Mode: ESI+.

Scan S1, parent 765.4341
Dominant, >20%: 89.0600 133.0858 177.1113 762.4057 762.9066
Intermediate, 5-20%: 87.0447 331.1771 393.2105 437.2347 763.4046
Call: By mass alone: 133.0858 C6H13O3+, 89.0600 C4H9O2+. No formula scored well. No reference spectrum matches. Observed at 4.6 min.

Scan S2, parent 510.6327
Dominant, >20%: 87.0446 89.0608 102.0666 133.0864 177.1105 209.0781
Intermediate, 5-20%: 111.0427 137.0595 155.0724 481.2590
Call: By mass alone: 133.0864 C6H13O3+, 102.0666 C3H8N3O+, 87.0446 C4H7O2+. No formula scored well. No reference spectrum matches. Observed at 4.6 min.

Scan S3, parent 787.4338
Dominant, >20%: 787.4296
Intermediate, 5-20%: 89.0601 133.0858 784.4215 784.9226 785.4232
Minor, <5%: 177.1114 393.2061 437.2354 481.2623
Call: By mass alone: 133.0858 C6H13O3+, 89.0601 C4H9O2+. No formula scored well. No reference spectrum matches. Observed at 4.6 min.

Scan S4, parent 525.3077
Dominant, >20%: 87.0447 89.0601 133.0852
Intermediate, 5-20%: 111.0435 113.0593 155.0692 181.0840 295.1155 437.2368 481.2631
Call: By mass alone: 89.0601 C4H9O2+. No formula scored well. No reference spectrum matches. Observed at 4.6 min.

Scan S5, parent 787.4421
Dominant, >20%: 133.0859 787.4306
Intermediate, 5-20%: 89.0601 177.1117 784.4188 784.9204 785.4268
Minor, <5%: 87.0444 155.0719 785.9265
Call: By mass alone: 133.0859 C6H13O3+, 89.0601 C4H9O2+, 87.0444 C4H7O2+. No formula scored well. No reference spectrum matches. Observed at 4.6 min.

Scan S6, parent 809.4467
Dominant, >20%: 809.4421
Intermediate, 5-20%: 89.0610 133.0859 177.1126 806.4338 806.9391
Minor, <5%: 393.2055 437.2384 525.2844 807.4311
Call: By mass alone: 133.0859 C6H13O3+. No formula scored well. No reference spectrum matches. Observed at 4.6 min.

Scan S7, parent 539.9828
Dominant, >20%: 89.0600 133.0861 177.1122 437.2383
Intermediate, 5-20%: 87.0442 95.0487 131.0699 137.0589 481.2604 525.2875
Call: By mass alone: 133.0861 C6H13O3+, 95.0487 C6H7O+, 89.0600 C4H9O2+, 87.0442 C4H7O2+. No formula scored well. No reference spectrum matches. Observed at 4.6 min.

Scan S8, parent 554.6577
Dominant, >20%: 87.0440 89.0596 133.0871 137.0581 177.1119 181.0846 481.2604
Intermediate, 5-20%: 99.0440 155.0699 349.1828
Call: By mass alone: 99.0440 C5H7O2+, 89.0596 C4H9O2+, 87.0440 C4H7O2+. No formula scored well. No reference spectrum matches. Observed at 4.7 min.

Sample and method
Species named by the depositors: Homo sapiens
MS platform: maXis
Extract: ethanol
Method: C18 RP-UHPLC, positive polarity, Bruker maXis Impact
Project: CIAO C18-LC-MS/MS Positive Polarity
MassIVE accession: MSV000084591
